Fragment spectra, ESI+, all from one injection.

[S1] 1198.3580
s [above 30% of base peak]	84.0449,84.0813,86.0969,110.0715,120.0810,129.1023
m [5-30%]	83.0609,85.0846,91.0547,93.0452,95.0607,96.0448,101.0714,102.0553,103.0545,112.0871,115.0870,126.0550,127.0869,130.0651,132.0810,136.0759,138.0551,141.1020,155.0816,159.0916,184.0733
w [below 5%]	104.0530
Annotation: Low-mass fragments fit 159.0916 C10H11N2+, 132.0810 C9H10N+, 130.0651 C9H8N+, 127.0869 C6H11N2O+, 120.0810 C8H10N+, 115.0870 C5H11N2O+, 112.0871 C5H10N3+, 110.0715 C5H8N3+, 103.0545 C8H7+, 102.0553 C4H8NO2+, 101.0714 C4H9N2O+, 96.0448 C5H6NO+, 95.0607 C5H7N2+, 93.0452 C5H5N2+, 91.0547 C7H7+, 86.0969 C5H12N+, 84.0813 C5H10N+, 84.0449 C4H6NO+, 83.0609 C4H7N2+. Often a marker: 120.0810 (phenylalanine immonium), 110.0715 (histidine immonium), 84.0813 (lysine or pipecolate immonium); isomers are possible. Formula: undetermined. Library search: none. Elutes at 5.9 min.

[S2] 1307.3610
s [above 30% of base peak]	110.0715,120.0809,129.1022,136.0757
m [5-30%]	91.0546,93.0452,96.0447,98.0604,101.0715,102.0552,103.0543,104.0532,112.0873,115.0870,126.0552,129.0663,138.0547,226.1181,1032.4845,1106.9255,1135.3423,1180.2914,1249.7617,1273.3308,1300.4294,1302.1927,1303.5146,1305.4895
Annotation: Low-mass fragments fit 129.0663 C5H9N2O2+, 126.0552 C6H8NO2+, 120.0809 C8H10N+, 115.0870 C5H11N2O+, 112.0873 C5H10N3+, 110.0715 C5H8N3+, 103.0543 C8H7+, 102.0552 C4H8NO2+, 101.0715 C4H9N2O+, 98.0604 C5H8NO+, 96.0447 C5H6NO+, 93.0452 C5H5N2+, 91.0546 C7H7+. Often a marker: 120.0809 (phenylalanine immonium), 110.0715 (histidine immonium); isomers are possible. Formula: undetermined. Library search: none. Elutes at 6.2 min.

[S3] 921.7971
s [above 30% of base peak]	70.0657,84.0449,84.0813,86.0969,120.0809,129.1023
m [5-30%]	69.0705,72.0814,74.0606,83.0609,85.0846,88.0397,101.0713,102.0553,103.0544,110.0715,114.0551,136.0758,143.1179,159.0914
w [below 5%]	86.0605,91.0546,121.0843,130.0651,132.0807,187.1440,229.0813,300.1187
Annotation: Low-mass fragments fit 159.0914 C10H11N2+, 120.0809 C8H10N+, 114.0551 C5H8NO2+, 110.0715 C5H8N3+, 103.0544 C8H7+, 102.0553 C4H8NO2+, 101.0713 C4H9N2O+, 88.0397 C3H6NO2+, 86.0969 C5H12N+, 84.0813 C5H10N+, 84.0449 C4H6NO+, 83.0609 C4H7N2+, 74.0606 C3H8NO+, 72.0814 C4H10N+, 70.0657 C4H8N+, 69.0705 C5H9+. Often a marker: 120.0809 (phenylalanine immonium), 110.0715 (histidine immonium), 86.0969 (leucine or isoleucine immonium); isomers are possible. Formula: undetermined. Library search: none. Elutes at 6.1 min.

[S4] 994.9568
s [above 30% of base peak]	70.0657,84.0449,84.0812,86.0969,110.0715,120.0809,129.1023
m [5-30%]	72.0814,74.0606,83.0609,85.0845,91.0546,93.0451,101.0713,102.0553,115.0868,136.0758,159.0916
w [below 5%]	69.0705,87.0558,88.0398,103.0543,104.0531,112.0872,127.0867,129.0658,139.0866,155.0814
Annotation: Low-mass fragments fit 159.0916 C10H11N2+, 120.0809 C8H10N+, 115.0868 C5H11N2O+, 110.0715 C5H8N3+, 102.0553 C4H8NO2+, 101.0713 C4H9N2O+, 93.0451 C5H5N2+, 91.0546 C7H7+, 86.0969 C5H12N+, 84.0812 C5H10N+, 84.0449 C4H6NO+, 83.0609 C4H7N2+, 74.0606 C3H8NO+, 72.0814 C4H10N+, 70.0657 C4H8N+. Often a marker: 120.0809 (phenylalanine immonium), 110.0715 (histidine immonium), 86.0969 (leucine or isoleucine immonium); isomers are possible. Formula: undetermined. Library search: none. Elutes at 6.0 min.

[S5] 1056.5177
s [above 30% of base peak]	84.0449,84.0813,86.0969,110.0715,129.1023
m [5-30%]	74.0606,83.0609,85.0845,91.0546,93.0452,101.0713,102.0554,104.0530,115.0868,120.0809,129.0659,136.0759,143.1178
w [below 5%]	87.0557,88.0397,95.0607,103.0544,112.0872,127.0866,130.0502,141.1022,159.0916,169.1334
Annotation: Low-mass fragments fit 129.0659 C5H9N2O2+, 120.0809 C8H10N+, 115.0868 C5H11N2O+, 110.0715 C5H8N3+, 102.0554 C4H8NO2+, 101.0713 C4H9N2O+, 93.0452 C5H5N2+, 91.0546 C7H7+, 86.0969 C5H12N+, 84.0813 C5H10N+, 84.0449 C4H6NO+, 83.0609 C4H7N2+, 74.0606 C3H8NO+. Often a marker: 120.0809 (phenylalanine immonium), 110.0715 (histidine immonium), 86.0969 (leucine or isoleucine immonium); isomers are possible. Formula: undetermined. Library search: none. Elutes at 6.0 min.

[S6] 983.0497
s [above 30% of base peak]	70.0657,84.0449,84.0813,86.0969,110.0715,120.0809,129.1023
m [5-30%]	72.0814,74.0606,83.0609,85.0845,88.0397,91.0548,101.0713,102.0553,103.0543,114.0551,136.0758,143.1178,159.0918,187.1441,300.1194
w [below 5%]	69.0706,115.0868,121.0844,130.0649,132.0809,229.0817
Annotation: Low-mass fragments fit 159.0918 C10H11N2+, 120.0809 C8H10N+, 114.0551 C5H8NO2+, 110.0715 C5H8N3+, 103.0543 C8H7+, 102.0553 C4H8NO2+, 101.0713 C4H9N2O+, 91.0548 C7H7+, 88.0397 C3H6NO2+, 86.0969 C5H12N+, 84.0813 C5H10N+, 84.0449 C4H6NO+, 83.0609 C4H7N2+, 74.0606 C3H8NO+, 72.0814 C4H10N+, 70.0657 C4H8N+. Often a marker: 120.0809 (phenylalanine immonium), 110.0715 (histidine immonium), 86.0969 (leucine or isoleucine immonium); isomers are possible. Formula: undetermined. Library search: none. Elutes at 6.1 min.

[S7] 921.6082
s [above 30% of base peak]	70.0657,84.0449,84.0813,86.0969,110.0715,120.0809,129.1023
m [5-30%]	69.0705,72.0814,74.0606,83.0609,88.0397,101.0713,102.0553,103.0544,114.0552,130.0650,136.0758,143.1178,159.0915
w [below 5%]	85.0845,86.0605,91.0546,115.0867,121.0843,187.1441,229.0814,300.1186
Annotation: Low-mass fragments fit 159.0915 C10H11N2+, 130.0650 C9H8N+, 120.0809 C8H10N+, 114.0552 C5H8NO2+, 110.0715 C5H8N3+, 103.0544 C8H7+, 102.0553 C4H8NO2+, 101.0713 C4H9N2O+, 88.0397 C3H6NO2+, 86.0969 C5H12N+, 84.0813 C5H10N+, 84.0449 C4H6NO+, 83.0609 C4H7N2+, 74.0606 C3H8NO+, 72.0814 C4H10N+, 70.0657 C4H8N+, 69.0705 C5H9+. Often a marker: 120.0809 (phenylalanine immonium), 110.0715 (histidine immonium), 86.0969 (leucine or isoleucine immonium); isomers are possible. Formula: undetermined. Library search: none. Elutes at 6.0 min.

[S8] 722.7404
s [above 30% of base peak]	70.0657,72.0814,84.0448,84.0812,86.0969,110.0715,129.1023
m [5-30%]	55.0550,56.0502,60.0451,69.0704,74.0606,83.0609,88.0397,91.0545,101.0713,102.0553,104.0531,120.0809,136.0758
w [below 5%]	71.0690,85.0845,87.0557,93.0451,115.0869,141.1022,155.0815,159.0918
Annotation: Low-mass fragments fit 120.0809 C8H10N+, 110.0715 C5H8N3+, 102.0553 C4H8NO2+, 101.0713 C4H9N2O+, 91.0545 C7H7+, 88.0397 C3H6NO2+, 86.0969 C5H12N+, 84.0812 C5H10N+, 84.0448 C4H6NO+, 83.0609 C4H7N2+, 74.0606 C3H8NO+, 72.0814 C4H10N+, 70.0657 C4H8N+, 69.0704 C5H9+, 60.0451 C2H6NO+, 56.0502 C3H6N+, 55.0550 C4H7+. Often a marker: 120.0809 (phenylalanine immonium), 110.0715 (histidine immonium), 84.0812 (lysine or pipecolate immonium); isomers are possible. Candidate ion formulas, none certain: C47H96NO3+, score 0.36. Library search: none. Elutes at 6.0 min.

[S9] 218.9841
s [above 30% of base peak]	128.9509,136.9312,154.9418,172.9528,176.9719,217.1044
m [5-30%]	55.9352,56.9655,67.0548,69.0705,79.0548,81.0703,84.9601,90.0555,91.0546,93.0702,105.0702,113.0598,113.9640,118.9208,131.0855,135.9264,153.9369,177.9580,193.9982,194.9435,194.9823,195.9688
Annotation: Likely inorganic or metal-containing ion. Elutes at 6.1 min.

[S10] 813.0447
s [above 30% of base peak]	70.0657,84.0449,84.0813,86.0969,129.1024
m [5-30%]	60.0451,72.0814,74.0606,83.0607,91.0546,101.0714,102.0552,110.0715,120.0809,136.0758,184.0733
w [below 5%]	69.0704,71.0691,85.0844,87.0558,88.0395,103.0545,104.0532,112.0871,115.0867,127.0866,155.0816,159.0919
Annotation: Low-mass fragments fit 120.0809 C8H10N+, 110.0715 C5H8N3+, 102.0552 C4H8NO2+, 101.0714 C4H9N2O+, 91.0546 C7H7+, 86.0969 C5H12N+, 84.0813 C5H10N+, 84.0449 C4H6NO+, 83.0607 C4H7N2+, 74.0606 C3H8NO+, 72.0814 C4H10N+, 70.0657 C4H8N+, 60.0451 C2H6NO+. Often a marker: 120.0809 (phenylalanine immonium), 110.0715 (histidine immonium), 84.0813 (lysine or pipecolate immonium); isomers are possible. Formula: undetermined. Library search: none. Elutes at 6.1 min.

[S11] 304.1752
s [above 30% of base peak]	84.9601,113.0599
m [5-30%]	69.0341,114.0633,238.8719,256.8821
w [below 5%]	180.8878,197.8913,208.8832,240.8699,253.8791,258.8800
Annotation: Tentatively C=C(C)C(=O)OCCOCCOCCOC(=O)C(=C)C (C14H22O6, [M+NH4]+). Elutes at 6.0 min.
Possible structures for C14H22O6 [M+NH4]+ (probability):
C=C(C)C(=O)OCCOCCOCCOC(=O)C(=C)C (66%)
not listed (34%)
Annotated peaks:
m/z 69.0341 C4H5O+
m/z 113.0599 C6H9O2+ (loss of C8H17NO4)

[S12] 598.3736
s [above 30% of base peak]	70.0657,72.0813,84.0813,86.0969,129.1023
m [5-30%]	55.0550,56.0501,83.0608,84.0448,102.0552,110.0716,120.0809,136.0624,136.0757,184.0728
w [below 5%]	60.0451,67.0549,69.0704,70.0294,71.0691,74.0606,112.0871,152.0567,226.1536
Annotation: Low-mass fragments fit 120.0809 C8H10N+, 110.0716 C5H8N3+, 102.0552 C4H8NO2+, 86.0969 C5H12N+, 84.0813 C5H10N+, 84.0448 C4H6NO+, 83.0608 C4H7N2+, 72.0813 C4H10N+, 70.0657 C4H8N+, 56.0501 C3H6N+, 55.0550 C4H7+. Often a marker: 120.0809 (phenylalanine immonium), 110.0716 (histidine immonium), 84.0813 (lysine or pipecolate immonium); isomers are possible. Formula: undetermined. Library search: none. Elutes at 6.0 min.

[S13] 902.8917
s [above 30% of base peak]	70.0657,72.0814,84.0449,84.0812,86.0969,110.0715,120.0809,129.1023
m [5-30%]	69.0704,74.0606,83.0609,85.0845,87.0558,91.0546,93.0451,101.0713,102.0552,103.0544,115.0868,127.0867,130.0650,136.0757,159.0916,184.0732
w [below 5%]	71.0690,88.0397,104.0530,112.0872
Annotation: Low-mass fragments fit 159.0916 C10H11N2+, 130.0650 C9H8N+, 120.0809 C8H10N+, 115.0868 C5H11N2O+, 110.0715 C5H8N3+, 103.0544 C8H7+, 102.0552 C4H8NO2+, 101.0713 C4H9N2O+, 93.0451 C5H5N2+, 91.0546 C7H7+, 87.0558 C3H7N2O+, 86.0969 C5H12N+, 84.0812 C5H10N+, 84.0449 C4H6NO+, 83.0609 C4H7N2+, 74.0606 C3H8NO+, 72.0814 C4H10N+, 70.0657 C4H8N+, 69.0704 C5H9+. Often a marker: 120.0809 (phenylalanine immonium), 110.0715 (histidine immonium), 84.0812 (lysine or pipecolate immonium); isomers are possible. Formula: undetermined. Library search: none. Elutes at 5.9 min.

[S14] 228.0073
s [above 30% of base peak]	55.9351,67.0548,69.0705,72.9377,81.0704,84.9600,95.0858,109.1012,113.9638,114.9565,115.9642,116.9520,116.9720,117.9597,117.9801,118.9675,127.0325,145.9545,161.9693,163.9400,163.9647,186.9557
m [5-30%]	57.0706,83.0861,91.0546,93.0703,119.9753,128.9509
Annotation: Likely inorganic or metal-containing ion. Elutes at 6.1 min.

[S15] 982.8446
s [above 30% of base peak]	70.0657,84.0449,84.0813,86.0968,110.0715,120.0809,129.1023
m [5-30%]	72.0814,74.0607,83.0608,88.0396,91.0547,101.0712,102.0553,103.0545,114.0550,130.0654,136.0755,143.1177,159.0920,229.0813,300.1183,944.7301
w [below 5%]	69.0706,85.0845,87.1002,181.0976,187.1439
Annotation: Low-mass fragments fit 159.0920 C10H11N2+, 130.0654 C9H8N+, 120.0809 C8H10N+, 114.0550 C5H8NO2+, 110.0715 C5H8N3+, 103.0545 C8H7+, 102.0553 C4H8NO2+, 101.0712 C4H9N2O+, 91.0547 C7H7+, 88.0396 C3H6NO2+, 86.0968 C5H12N+, 84.0813 C5H10N+, 84.0449 C4H6NO+, 83.0608 C4H7N2+, 74.0607 C3H8NO+, 72.0814 C4H10N+, 70.0657 C4H8N+. Often a marker: 120.0809 (phenylalanine immonium), 110.0715 (histidine immonium), 86.0968 (leucine or isoleucine immonium); isomers are possible. Formula: undetermined. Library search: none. Elutes at 6.2 min.

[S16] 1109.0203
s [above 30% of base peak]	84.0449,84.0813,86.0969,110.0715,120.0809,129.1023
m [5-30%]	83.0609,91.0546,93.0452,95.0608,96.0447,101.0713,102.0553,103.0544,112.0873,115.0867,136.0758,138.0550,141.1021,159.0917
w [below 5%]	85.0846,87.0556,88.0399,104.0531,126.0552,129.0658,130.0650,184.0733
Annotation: Low-mass fragments fit 159.0917 C10H11N2+, 120.0809 C8H10N+, 115.0867 C5H11N2O+, 112.0873 C5H10N3+, 110.0715 C5H8N3+, 103.0544 C8H7+, 102.0553 C4H8NO2+, 101.0713 C4H9N2O+, 96.0447 C5H6NO+, 95.0608 C5H7N2+, 93.0452 C5H5N2+, 91.0546 C7H7+, 86.0969 C5H12N+, 84.0813 C5H10N+, 84.0449 C4H6NO+, 83.0609 C4H7N2+. Often a marker: 120.0809 (phenylalanine immonium), 110.0715 (histidine immonium), 84.0813 (lysine or pipecolate immonium); isomers are possible. Formula: undetermined. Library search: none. Elutes at 5.9 min.

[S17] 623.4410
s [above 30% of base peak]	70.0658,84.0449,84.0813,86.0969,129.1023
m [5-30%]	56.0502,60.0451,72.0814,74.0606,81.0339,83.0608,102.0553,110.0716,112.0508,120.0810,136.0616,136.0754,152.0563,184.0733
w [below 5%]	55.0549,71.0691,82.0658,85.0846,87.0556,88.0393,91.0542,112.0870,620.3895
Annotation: Low-mass fragments fit 120.0810 C8H10N+, 112.0508 C4H6N3O+, 110.0716 C5H8N3+, 102.0553 C4H8NO2+, 86.0969 C5H12N+, 84.0813 C5H10N+, 84.0449 C4H6NO+, 83.0608 C4H7N2+, 81.0339 C5H5O+, 74.0606 C3H8NO+, 72.0814 C4H10N+, 70.0658 C4H8N+, 60.0451 C2H6NO+, 56.0502 C3H6N+. Often a marker: 120.0810 (phenylalanine immonium), 110.0716 (histidine immonium), 84.0813 (lysine or pipecolate immonium); isomers are possible. Formula: undetermined. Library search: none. Elutes at 6.1 min.

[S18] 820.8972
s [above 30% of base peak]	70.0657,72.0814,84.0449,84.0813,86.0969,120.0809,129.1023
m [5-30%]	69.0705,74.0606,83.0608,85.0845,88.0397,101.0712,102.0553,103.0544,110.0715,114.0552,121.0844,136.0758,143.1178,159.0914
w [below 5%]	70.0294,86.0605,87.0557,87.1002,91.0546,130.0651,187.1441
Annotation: Low-mass fragments fit 159.0914 C10H11N2+, 120.0809 C8H10N+, 114.0552 C5H8NO2+, 110.0715 C5H8N3+, 103.0544 C8H7+, 102.0553 C4H8NO2+, 101.0712 C4H9N2O+, 88.0397 C3H6NO2+, 86.0969 C5H12N+, 84.0813 C5H10N+, 84.0449 C4H6NO+, 83.0608 C4H7N2+, 74.0606 C3H8NO+, 72.0814 C4H10N+, 70.0657 C4H8N+, 69.0705 C5H9+. Often a marker: 120.0809 (phenylalanine immonium), 110.0715 (histidine immonium), 86.0969 (leucine or isoleucine immonium); isomers are possible. Formula: undetermined. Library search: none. Elutes at 6.0 min.

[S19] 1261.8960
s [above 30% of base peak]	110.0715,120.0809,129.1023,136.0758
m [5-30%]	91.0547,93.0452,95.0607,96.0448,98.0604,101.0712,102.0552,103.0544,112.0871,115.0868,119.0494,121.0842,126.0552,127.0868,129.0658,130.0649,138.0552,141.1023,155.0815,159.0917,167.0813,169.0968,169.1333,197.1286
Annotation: Low-mass fragments fit 159.0917 C10H11N2+, 138.0552 C7H8NO2+, 130.0649 C9H8N+, 129.0658 C5H9N2O2+, 127.0868 C6H11N2O+, 126.0552 C6H8NO2+, 120.0809 C8H10N+, 115.0868 C5H11N2O+, 112.0871 C5H10N3+, 110.0715 C5H8N3+, 103.0544 C8H7+, 102.0552 C4H8NO2+, 101.0712 C4H9N2O+, 98.0604 C5H8NO+, 96.0448 C5H6NO+, 95.0607 C5H7N2+, 93.0452 C5H5N2+, 91.0547 C7H7+. Often a marker: 120.0809 (phenylalanine immonium), 110.0715 (histidine immonium), 91.0547 (benzyl or tropylium); isomers are possible. Formula: undetermined. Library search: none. Elutes at 6.0 min.

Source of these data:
Sample origin: Mus musculus
Instrument: Q Exactive
Preparation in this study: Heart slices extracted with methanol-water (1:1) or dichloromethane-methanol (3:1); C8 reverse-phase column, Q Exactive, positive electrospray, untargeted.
Treatment: vehicle
Extract: methanol-water (1:1)
Latitude and longitude as deposited: 35.19 N, 97.44 W
Method: C8 column, positive mode, Q Exactive
Material: heart slices
Project: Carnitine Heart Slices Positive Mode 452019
